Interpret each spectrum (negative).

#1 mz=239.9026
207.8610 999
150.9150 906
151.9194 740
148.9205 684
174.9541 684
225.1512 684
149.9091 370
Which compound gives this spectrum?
Reads as inorganic or metal-containing ion. A better scan would help confirm this. (p = 0.78). Elutes at 430 s. CE 10.

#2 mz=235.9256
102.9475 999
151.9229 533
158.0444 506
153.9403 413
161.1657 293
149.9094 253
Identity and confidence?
Reads as inorganic or metal-containing ion. A better scan would help confirm this. (p = 0.78). Elutes at 431 s. CE 10.

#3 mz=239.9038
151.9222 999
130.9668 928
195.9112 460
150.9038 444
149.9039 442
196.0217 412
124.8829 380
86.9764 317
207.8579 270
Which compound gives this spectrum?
Reads as inorganic or metal-containing ion. A better scan would help confirm this. (p = 0.78). Elutes at 432 s. CE 10.

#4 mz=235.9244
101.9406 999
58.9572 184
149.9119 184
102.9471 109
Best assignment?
Reads as inorganic or metal-containing ion. A better scan would help confirm this. (p = 0.78). Elutes at 432 s. CE 10.

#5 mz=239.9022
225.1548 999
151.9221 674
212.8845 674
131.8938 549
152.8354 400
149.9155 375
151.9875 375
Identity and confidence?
Reads as inorganic or metal-containing ion. A better scan would help confirm this. (p = 0.78). Elutes at 433 s. CE 10.

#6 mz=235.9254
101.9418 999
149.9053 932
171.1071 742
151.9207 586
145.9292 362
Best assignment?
Reads as inorganic or metal-containing ion. A better scan would help confirm this. (p = 0.78). Elutes at 433 s. CE 10.

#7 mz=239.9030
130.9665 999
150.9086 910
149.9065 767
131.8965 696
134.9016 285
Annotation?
Reads as inorganic or metal-containing ion. A better scan would help confirm this. (p = 0.78). Elutes at 434 s. CE 10.

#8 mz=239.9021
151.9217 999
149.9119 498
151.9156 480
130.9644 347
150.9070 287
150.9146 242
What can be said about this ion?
Reads as inorganic or metal-containing ion. A better scan would help confirm this. (p = 0.78). Elutes at 435 s. CE 10.

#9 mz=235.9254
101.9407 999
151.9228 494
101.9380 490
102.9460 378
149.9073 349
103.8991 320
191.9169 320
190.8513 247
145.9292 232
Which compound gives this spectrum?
Reads as inorganic or metal-containing ion. A better scan would help confirm this. (p = 0.78). Elutes at 436 s. CE 10.

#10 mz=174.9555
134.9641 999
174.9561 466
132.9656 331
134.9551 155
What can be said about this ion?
Ion formula probably CH5O6P2-. A better scan would help confirm this. Much of the strong signal is not assigned to this ion. Elutes at 436 s. CE 10.

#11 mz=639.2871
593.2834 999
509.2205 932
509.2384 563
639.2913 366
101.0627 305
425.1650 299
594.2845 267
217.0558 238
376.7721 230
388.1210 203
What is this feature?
Mass differences fit CH2O2 to 593.2834. Elutes at 436 s. CE 10.

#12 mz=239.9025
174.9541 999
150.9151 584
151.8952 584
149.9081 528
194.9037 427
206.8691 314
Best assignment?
Reads as inorganic or metal-containing ion. (p = 0.80). Elutes at 437 s. CE 10.

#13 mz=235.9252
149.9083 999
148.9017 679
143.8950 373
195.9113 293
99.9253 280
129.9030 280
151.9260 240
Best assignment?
Reads as inorganic or metal-containing ion. A better scan would help confirm this. (p = 0.78). Elutes at 437 s. CE 10.

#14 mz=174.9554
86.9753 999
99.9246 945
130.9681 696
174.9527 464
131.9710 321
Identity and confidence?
Reads as iron adduct ion (FeC4H4N2ONa-). (p = 0.55). Elutes at 438 s. CE 10.

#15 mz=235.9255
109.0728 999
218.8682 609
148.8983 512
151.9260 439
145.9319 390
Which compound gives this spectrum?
Reads as inorganic or metal-containing ion. A better scan would help confirm this. (p = 0.78). Elutes at 438 s. CE 10.

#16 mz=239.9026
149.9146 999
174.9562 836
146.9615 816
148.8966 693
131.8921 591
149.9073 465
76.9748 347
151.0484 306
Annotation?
Reads as inorganic or metal-containing ion. A better scan would help confirm this. (p = 0.78). Elutes at 439 s. CE 10.

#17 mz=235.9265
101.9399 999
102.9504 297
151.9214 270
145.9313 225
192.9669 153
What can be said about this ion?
Reads as inorganic or metal-containing ion. (p = 0.80). Elutes at 440 s. CE 10.

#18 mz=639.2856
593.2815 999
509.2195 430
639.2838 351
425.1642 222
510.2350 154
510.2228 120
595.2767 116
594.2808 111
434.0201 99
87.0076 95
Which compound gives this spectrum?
Mass differences fit CH2O2 to 593.2815. Elutes at 440 s. CE 10.

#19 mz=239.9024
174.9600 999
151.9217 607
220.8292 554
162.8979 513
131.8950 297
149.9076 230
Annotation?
Reads as inorganic or metal-containing ion. A better scan would help confirm this. (p = 0.78). Elutes at 441 s. CE 10.

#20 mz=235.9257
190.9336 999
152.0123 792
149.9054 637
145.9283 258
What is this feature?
Reads as inorganic or metal-containing ion. A better scan would help confirm this. (p = 0.78). Elutes at 441 s. CE 10.

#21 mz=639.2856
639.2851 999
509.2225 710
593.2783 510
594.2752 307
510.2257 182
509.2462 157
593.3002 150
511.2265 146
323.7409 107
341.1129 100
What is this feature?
Candidate ion formulas, none certain: C27H48N2O13P- 0.12. Elutes at 441 s. CE 10.

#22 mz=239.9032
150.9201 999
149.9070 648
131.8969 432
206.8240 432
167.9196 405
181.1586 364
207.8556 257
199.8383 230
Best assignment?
Reads as inorganic or metal-containing ion. A better scan would help confirm this. (p = 0.78). Elutes at 442 s. CE 10.

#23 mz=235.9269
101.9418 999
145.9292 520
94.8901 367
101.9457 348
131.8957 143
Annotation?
Reads as inorganic or metal-containing ion. A better scan would help confirm this. (p = 0.78). Elutes at 442 s. CE 10.

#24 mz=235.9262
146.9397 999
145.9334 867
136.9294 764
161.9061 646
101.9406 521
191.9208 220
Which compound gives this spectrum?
Reads as inorganic or metal-containing ion. A better scan would help confirm this. (p = 0.77). Elutes at 443 s. CE 10.

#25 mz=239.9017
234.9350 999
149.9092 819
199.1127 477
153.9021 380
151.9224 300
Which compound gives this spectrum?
Reads as inorganic or metal-containing ion. A better scan would help confirm this. (p = 0.78). Elutes at 444 s. CE 10.

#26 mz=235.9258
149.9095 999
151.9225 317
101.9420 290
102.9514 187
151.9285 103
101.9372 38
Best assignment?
Reads as inorganic or metal-containing ion. A better scan would help confirm this. (p = 0.78). Elutes at 444 s. CE 10.

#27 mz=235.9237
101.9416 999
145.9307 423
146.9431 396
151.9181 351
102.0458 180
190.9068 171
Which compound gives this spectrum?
Reads as inorganic or metal-containing ion. (p = 0.80). Elutes at 447 s. CE 10.

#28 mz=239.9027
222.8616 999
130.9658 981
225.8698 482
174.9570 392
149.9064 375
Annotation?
Reads as inorganic or metal-containing ion. A better scan would help confirm this. (p = 0.78). Elutes at 448 s. CE 10.

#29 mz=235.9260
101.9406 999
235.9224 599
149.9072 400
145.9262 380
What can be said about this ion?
Reads as inorganic or metal-containing ion. (p = 0.80). Elutes at 448 s. CE 10.

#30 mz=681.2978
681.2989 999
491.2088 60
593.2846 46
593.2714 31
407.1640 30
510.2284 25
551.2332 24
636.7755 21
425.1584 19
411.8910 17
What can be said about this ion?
Candidate ion formulas, none certain: C36H45N2O11- 0.16. Elutes at 448 s. CE 10.

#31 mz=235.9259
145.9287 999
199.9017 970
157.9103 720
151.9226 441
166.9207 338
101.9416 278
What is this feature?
Reads as inorganic or metal-containing ion. A better scan would help confirm this. (p = 0.78). Elutes at 450 s. CE 10.

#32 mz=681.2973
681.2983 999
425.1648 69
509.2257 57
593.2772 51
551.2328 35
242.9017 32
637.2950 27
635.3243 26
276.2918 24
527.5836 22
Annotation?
Unassigned. Elutes at 450 s. CE 10.

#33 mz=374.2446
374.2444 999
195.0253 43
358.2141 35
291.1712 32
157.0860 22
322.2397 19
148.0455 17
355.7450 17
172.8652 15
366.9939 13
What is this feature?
Ion formula probably C21H32N3O3-. Another ion of the same compound would help confirm this. Elutes at 451 s. CE 10.

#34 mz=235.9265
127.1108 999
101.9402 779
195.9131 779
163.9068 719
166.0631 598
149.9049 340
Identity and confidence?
Reads as inorganic or metal-containing ion. A better scan would help confirm this. (p = 0.78). Elutes at 451 s. CE 10.

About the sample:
Acquired on: Waters SYNAPT G2-S
